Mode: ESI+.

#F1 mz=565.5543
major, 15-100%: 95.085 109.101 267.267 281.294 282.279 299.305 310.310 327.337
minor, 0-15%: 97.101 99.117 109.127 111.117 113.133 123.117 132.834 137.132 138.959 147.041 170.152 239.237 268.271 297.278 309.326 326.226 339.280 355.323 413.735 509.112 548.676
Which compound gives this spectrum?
By mass alone: 137.132 C10H17+, 123.117 C9H15+, 111.117 C8H15+, 109.101 C8H13+, 99.117 C7H15+, 97.101 C7H13+, 95.085 C7H11+. Formula: undetermined. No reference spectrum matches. RT = 3594 s

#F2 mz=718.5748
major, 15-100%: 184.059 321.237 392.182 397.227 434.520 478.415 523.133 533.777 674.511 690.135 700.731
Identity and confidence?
Ion formula probably C40H81NO7P+. A better scan would help confirm this. RT = 3626 s

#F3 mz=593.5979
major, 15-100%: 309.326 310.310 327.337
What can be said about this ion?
[M+H]+ of C38H76N2O2; a weak lead is CCCCCCCCCCCCCCCCCC(=O)NCCNC(=O)CCCCCCCCCCCCCCCCC or something close to it. Class: Fatty Acyls. RT = 3698 s.
Assigned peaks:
- 309.326 C20H41N2+
- 310.310 C20H40NO+
- 327.337 C20H43N2O+
Chance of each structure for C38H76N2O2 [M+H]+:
- CCCCCCCCCCCCCCCCCC(=O)NCCNC(=O)CCCCCCCCCCCCCCCCC, p=48%
- not listed, p=52%

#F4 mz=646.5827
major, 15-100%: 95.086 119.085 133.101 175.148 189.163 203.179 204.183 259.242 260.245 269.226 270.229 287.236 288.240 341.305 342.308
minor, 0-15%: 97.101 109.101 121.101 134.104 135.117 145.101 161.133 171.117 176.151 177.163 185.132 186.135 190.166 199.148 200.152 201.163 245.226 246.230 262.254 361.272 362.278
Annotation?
By mass alone: 171.117 C13H15+, 161.133 C12H17+, 145.101 C11H13+, 135.117 C10H15+, 133.101 C10H13+, 121.101 C9H13+, 119.085 C9H11+, 109.101 C8H13+, 97.101 C7H13+, 95.086 C7H11+. Formula: undetermined. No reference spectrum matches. RT = 3617 s

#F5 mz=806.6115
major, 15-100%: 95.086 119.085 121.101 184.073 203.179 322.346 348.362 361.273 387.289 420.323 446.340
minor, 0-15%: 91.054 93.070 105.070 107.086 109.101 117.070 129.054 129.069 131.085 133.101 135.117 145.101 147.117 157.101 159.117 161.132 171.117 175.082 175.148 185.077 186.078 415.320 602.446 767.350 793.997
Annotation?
By mass alone: 171.117 C13H15+, 161.132 C12H17+, 157.101 C12H13+, 147.117 C11H15+, 135.117 C10H15+, 133.101 C10H13+, 131.085 C10H11+, 121.101 C9H13+, 119.085 C9H11+, 117.070 C9H9+, 109.101 C8H13+, 107.086 C8H11+, 105.070 C8H9+, 95.086 C7H11+, 93.070 C7H9+, 91.054 C7H7+. Formula: undetermined. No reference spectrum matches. RT = 3609 s

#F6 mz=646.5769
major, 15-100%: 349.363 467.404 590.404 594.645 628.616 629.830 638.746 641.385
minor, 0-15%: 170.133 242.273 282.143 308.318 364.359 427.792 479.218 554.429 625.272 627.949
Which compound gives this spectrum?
Ion formula probably C41H76NO4+. This ion alone may not settle the call. RT = 3700 s

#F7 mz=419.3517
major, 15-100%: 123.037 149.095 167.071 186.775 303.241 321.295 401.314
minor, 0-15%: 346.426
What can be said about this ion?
Ion formula probably C27H47O3+. A better scan would help confirm this. RT = 3634 s

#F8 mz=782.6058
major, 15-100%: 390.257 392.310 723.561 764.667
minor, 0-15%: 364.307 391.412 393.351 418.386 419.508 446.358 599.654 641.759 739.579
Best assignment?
Ion formula probably C45H85NO7P+. A better scan would help confirm this. RT = 3645 s

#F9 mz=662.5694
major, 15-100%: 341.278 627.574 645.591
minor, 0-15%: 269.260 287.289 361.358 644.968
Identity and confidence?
Composition C41H76NO5+; not identified further. A better scan would help confirm this. Much of the strong signal is not assigned to this ion. RT = 3606 s

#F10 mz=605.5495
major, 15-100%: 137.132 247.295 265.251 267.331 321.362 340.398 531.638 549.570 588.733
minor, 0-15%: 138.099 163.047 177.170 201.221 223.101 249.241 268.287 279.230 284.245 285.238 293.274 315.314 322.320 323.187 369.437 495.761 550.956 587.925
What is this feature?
Ion formula probably C39H73O4+. RT = 3643 s

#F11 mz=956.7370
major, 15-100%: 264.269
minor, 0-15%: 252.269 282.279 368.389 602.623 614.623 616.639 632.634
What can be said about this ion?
Tentatively the lipid Hex2Cer 42:1;O2 (C54H103NO13, [M+H-H2O]+). RT = 3658 s.
Assigned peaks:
- 252.269 C17H34N+
- 264.269 C18H34N+
- 282.279 C18H36NO+
- 614.623 C42H80NO+
- 616.639 C42H82NO+
- 632.634 C42H82NO2+

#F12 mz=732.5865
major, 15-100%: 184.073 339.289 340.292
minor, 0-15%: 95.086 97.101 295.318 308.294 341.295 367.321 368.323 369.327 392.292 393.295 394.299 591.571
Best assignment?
Ion formula probably C41H83NO7P+. Class: Glycerophospholipids. RT = 3605 s.
Assigned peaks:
- 184.073 C5H15NO4P+
- 339.289 C21H39O3+
- 591.571 C39H75O3+

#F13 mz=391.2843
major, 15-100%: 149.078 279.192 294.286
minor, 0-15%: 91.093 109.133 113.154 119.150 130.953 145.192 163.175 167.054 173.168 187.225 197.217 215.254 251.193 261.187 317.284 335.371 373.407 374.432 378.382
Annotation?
Ion formula probably C24H39O4+. A better scan would help confirm this. Much of the strong signal is not assigned to this ion. RT = 3679 s

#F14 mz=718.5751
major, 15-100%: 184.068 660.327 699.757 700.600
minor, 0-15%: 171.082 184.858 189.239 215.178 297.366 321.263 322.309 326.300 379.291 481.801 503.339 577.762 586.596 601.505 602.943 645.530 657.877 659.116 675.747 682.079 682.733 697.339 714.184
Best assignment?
Ion formula probably C40H81NO7P+. RT = 3703 s

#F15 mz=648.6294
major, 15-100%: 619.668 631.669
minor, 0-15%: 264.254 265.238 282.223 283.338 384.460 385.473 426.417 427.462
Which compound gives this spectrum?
Composition C42H82NO3+; not identified further. A better scan would help confirm this. Much of the strong signal is not assigned to this ion. RT = 3691 s

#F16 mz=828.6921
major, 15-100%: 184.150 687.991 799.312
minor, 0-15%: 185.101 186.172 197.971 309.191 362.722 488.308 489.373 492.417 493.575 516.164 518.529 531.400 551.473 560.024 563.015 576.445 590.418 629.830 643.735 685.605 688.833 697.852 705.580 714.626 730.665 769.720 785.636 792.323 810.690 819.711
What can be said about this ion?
Ion formula probably C48H94NO9+. This ion alone may not settle the call. Much of the strong signal is not assigned to this ion. RT = 3684 s

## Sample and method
Source: Homo sapiens
Mass spectrometer: LTQ Orbitrap Velos
Time: 12 h
Method: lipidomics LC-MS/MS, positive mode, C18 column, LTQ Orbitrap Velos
Strain: Calu-3
Extract: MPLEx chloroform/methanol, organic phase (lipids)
Treatment: mock infection
Material: cultured lung cells, lipid extract
Title: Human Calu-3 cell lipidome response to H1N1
